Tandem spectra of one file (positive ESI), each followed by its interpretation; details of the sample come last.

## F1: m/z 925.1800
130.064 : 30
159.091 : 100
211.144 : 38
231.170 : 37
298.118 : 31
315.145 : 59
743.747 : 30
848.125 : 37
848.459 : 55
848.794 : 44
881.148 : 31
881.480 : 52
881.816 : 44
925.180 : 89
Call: Fragments with one fitting formula: 159.091 C10H11N2+, 130.064 C9H8N+. Commonly read as 159.091 (tryptophan immonium), 130.064 (indole methylene), though other structures fit. No formula scored well. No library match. Observed at 4.3 min.

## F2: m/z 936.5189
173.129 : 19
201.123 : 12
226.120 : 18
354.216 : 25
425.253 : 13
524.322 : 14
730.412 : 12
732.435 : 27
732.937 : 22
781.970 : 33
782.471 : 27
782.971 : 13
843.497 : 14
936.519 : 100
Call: No formula scored well. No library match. Observed at 3.4 min.

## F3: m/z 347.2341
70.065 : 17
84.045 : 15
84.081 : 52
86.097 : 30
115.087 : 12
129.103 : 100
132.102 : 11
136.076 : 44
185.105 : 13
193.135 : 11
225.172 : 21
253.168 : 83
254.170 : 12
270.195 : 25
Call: Fragments with one fitting formula: 115.087 C5H11N2O+, 86.097 C5H12N+, 84.045 C4H6NO+, 70.065 C4H8N+. Commonly read as 86.097 (leucine or isoleucine immonium), 70.065 (proline immonium), though other structures fit. No formula scored well. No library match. Observed at 3.1 min.

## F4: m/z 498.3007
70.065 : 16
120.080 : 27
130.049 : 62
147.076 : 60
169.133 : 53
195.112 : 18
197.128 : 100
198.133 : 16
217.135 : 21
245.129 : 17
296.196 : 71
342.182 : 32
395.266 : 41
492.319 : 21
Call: Fragments with one fitting formula: 169.133 C9H17N2O+, 147.076 C5H11N2O3+, 130.049 C5H8NO3+, 70.065 C4H8N+. Commonly read as 70.065 (proline immonium), though other structures fit. No formula scored well. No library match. Observed at 4.2 min.

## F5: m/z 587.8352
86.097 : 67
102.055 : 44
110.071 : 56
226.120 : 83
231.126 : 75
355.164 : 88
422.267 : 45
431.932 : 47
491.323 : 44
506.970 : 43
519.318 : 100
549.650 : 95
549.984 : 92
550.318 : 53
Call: Fragments with one fitting formula: 102.055 C4H8NO2+, 86.097 C5H12N+. Commonly read as 86.097 (leucine or isoleucine immonium), though other structures fit. No formula scored well. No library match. Observed at 3.1 min.

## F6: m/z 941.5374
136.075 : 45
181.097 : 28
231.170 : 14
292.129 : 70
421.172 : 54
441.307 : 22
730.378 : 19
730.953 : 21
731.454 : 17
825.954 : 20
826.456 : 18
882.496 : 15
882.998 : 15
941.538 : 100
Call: Fragments with one fitting formula: 136.075 C8H10NO+. Commonly read as 136.075 (tyrosine immonium), though other structures fit. No formula scored well. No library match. Observed at 4.4 min.

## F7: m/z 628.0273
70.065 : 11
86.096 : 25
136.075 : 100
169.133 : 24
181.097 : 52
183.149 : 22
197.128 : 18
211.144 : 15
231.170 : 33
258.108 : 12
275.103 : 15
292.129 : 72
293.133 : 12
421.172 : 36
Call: Fragments with one fitting formula: 169.133 C9H17N2O+, 136.075 C8H10NO+, 86.096 C5H12N+, 70.065 C4H8N+. Commonly read as 136.075 (tyrosine immonium), 86.096 (leucine or isoleucine immonium), though other structures fit. No formula scored well. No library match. Observed at 4.4 min.

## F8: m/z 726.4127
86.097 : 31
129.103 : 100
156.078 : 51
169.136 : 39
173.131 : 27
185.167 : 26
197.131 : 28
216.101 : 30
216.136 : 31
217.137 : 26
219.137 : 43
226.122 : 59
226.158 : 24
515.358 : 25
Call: Fragments with one fitting formula: 173.131 C13H17+. No formula scored well. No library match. Observed at 3.4 min.

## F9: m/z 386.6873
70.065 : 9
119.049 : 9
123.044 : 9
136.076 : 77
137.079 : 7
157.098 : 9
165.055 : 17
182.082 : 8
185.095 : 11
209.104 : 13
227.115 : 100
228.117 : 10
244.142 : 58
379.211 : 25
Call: Fragments with one fitting formula: 136.076 C8H10NO+, 123.044 C7H7O2+, 70.065 C4H8N+. Commonly read as 136.076 (tyrosine immonium), though other structures fit. No formula scored well. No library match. Observed at 2.5 min.

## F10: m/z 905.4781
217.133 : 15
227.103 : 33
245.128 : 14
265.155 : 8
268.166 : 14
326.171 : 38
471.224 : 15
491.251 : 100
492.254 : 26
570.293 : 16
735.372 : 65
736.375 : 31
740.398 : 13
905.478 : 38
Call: [M+H]+ of C46H64N8O11; probably CC(NC(=O)C(N)C(C)C)C(=O)N1CCCC1C(=O)NC(Cc1ccccc1)C(=O)N1CCCC1C(=O)NC(CCC(=O)O)C(=O)NC(C(=O)NC(Cc1ccccc1)C(=O)O)C(C)C or a near isomer. Class: Carboxylic acids and derivatives. Observed at 4.1 min.
Peak assignments: 905.478 precursor; 570.293 C34H40N3O5+; 326.171 C16H20N7O+; 268.166 C15H24O4+•; 265.155 C14H21N2O3+; 245.128 C14H17N2O2+; 227.103 C11H11N6+; 217.133 C13H17N2O+
Candidates for C46H64N8O11 [M+H]+, with the chance of each: CC(NC(=O)C(N)C(C)C)C(=O)N1CCCC1C(=O)NC(Cc1ccccc1)C(=O)N1CCCC1C(=O)NC(CCC(=O)O)C(=O)NC(C(=O)NC(Cc1ccccc1)C(=O)O)C(C)C: 0.78; something else: 0.22

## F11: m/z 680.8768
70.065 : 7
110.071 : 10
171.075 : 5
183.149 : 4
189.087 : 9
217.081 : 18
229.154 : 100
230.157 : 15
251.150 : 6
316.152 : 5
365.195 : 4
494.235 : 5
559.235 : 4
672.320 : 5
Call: Fragments with one fitting formula: 171.075 C7H11N2O3+, 110.071 C5H8N3+, 70.065 C4H8N+. No formula scored well. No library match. Observed at 4.2 min.

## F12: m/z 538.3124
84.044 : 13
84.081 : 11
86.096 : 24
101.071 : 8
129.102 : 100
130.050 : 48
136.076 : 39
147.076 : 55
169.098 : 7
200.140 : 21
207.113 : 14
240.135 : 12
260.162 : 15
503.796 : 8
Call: Fragments with one fitting formula: 147.076 C5H11N2O3+, 136.076 C8H10NO+, 130.050 C5H8NO3+, 101.071 C4H9N2O+, 86.096 C5H12N+, 84.081 C5H10N+, 84.044 C4H6NO+. Commonly read as 136.076 (tyrosine immonium), 86.096 (leucine or isoleucine immonium), though other structures fit. No formula scored well. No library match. Observed at 3.2 min.

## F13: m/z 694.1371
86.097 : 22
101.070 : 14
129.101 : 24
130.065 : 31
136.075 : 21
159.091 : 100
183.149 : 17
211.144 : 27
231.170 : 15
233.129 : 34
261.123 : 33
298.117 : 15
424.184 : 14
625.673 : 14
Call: Fragments with one fitting formula: 159.091 C10H11N2+, 130.065 C9H8N+, 101.070 C4H9N2O+, 86.097 C5H12N+. Commonly read as 159.091 (tryptophan immonium), 130.065 (indole methylene), 86.097 (leucine or isoleucine immonium), though other structures fit. No formula scored well. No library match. Observed at 4.3 min.

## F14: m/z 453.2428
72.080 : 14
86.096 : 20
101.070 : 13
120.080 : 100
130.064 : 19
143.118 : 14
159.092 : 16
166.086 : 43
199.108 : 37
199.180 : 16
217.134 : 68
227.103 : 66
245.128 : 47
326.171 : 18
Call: Fragments with one fitting formula: 166.086 C9H12NO2+, 159.092 C10H11N2+, 143.118 C7H15N2O+, 130.064 C9H8N+, 101.070 C4H9N2O+, 86.096 C5H12N+, 72.080 C4H10N+. Commonly read as 159.092 (tryptophan immonium), 130.064 (indole methylene), 86.096 (leucine or isoleucine immonium), though other structures fit. No formula scored well. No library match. Observed at 4.1 min.

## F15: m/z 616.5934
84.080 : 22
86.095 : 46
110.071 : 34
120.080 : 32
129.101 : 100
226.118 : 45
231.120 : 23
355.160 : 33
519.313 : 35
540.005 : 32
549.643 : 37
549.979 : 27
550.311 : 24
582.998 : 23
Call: Fragments with one fitting formula: 110.071 C5H8N3+, 86.095 C5H12N+, 84.080 C5H10N+. Commonly read as 110.071 (histidine immonium), 86.095 (leucine or isoleucine immonium), 84.080 (lysine or pipecolate immonium), though other structures fit. No formula scored well. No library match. Observed at 3.4 min.

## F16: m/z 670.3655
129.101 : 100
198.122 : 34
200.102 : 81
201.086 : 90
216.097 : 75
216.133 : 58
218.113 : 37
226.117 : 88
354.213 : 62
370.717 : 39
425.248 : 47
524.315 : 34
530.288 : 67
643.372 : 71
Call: No formula scored well. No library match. Observed at 3.4 min.

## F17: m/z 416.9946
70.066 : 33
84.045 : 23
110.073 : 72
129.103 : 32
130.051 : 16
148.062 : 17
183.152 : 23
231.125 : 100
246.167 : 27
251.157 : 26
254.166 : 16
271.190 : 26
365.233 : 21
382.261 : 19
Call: Fragments with one fitting formula: 84.045 C4H6NO+. Commonly read as 84.045 (glutamate or glutamine fragment), though other structures fit. No formula scored well. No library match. Observed at 2.6 min.

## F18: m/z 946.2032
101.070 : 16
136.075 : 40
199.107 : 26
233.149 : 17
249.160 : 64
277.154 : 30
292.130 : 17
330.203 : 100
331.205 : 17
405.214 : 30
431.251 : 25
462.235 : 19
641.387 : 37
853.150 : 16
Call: Fragments with one fitting formula: 136.075 C8H10NO+, 101.070 C4H9N2O+. Commonly read as 136.075 (tyrosine immonium), though other structures fit. No formula scored well. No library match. Observed at 4.2 min.

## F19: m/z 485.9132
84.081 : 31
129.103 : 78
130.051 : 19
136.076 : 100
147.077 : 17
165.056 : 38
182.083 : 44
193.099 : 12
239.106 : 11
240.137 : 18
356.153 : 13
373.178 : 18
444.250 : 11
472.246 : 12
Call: No formula scored well. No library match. Observed at 3.1 min.

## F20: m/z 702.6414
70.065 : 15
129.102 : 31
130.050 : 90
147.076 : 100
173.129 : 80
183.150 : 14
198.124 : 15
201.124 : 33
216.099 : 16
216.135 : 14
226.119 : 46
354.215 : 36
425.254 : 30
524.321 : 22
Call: Fragments with one fitting formula: 130.050 C5H8NO3+, 70.065 C4H8N+. Commonly read as 70.065 (proline immonium), though other structures fit. No formula scored well. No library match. Observed at 3.4 min.

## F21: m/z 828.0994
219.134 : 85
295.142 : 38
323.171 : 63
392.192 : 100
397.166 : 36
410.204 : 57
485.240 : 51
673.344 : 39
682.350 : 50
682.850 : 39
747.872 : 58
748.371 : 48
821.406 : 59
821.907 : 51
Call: No formula scored well. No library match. Observed at 4.2 min.

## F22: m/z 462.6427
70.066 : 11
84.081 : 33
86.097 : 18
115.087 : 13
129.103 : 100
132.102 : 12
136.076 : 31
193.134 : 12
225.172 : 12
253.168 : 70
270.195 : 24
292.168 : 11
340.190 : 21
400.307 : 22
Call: Fragments with one fitting formula: 115.087 C5H11N2O+, 86.097 C5H12N+, 84.081 C5H10N+, 70.066 C4H8N+. Commonly read as 86.097 (leucine or isoleucine immonium), 84.081 (lysine or pipecolate immonium), though other structures fit. No formula scored well. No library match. Observed at 3.1 min.

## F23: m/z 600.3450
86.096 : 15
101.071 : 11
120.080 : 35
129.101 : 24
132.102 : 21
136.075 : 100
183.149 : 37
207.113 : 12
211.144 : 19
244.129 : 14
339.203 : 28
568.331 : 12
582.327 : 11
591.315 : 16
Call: Fragments with one fitting formula: 136.075 C8H10NO+, 132.102 C6H14NO2+, 101.071 C4H9N2O+, 86.096 C5H12N+. Commonly read as 136.075 (tyrosine immonium), 86.096 (leucine or isoleucine immonium), though other structures fit. No formula scored well. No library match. Observed at 4.1 min.

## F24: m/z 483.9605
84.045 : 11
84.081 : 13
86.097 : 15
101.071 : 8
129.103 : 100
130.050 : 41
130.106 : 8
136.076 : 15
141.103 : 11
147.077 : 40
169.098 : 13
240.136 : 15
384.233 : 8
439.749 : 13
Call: Fragments with one fitting formula: 84.081 C5H10N+, 84.045 C4H6NO+. No formula scored well. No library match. Observed at 3.1 min.

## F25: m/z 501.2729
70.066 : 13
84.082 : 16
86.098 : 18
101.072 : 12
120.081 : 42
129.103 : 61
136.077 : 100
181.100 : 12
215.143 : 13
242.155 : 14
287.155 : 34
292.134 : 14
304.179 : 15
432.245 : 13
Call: No formula scored well. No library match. Observed at 3.6 min.

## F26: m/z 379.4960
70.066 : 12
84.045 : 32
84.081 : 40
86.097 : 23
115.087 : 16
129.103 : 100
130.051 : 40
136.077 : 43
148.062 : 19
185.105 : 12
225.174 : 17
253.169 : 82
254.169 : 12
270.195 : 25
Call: Fragments with one fitting formula: 84.045 C4H6NO+. Commonly read as 84.045 (glutamate or glutamine fragment), though other structures fit. No formula scored well. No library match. Observed at 3.0 min.

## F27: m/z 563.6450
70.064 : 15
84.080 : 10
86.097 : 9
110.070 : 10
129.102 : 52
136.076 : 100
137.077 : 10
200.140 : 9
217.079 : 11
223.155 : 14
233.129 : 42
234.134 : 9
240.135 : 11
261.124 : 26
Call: Fragments with one fitting formula: 136.076 C8H10NO+, 84.080 C5H10N+. Commonly read as 136.076 (tyrosine immonium), though other structures fit. No formula scored well. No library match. Observed at 4.3 min.

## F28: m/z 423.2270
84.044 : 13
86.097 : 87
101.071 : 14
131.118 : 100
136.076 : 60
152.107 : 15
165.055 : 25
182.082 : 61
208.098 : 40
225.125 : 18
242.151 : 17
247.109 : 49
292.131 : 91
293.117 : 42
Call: Fragments with one fitting formula: 136.076 C8H10NO+, 131.118 C6H15N2O+, 101.071 C4H9N2O+, 86.097 C5H12N+, 84.044 C4H6NO+. Commonly read as 136.076 (tyrosine immonium), 86.097 (leucine or isoleucine immonium), though other structures fit. No formula scored well. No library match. Observed at 2.5 min.

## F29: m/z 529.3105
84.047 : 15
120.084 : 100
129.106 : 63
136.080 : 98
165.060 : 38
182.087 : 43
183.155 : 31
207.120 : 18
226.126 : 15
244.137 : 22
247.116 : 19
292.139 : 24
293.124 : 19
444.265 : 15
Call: Tentative composition C22H41N8O7+. This spectrum alone may not be enough to confirm it. Much of the strong signal is not assigned to this ion. Observed at 3.6 min.

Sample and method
Species: Mus musculus
Acquired on: impact
Study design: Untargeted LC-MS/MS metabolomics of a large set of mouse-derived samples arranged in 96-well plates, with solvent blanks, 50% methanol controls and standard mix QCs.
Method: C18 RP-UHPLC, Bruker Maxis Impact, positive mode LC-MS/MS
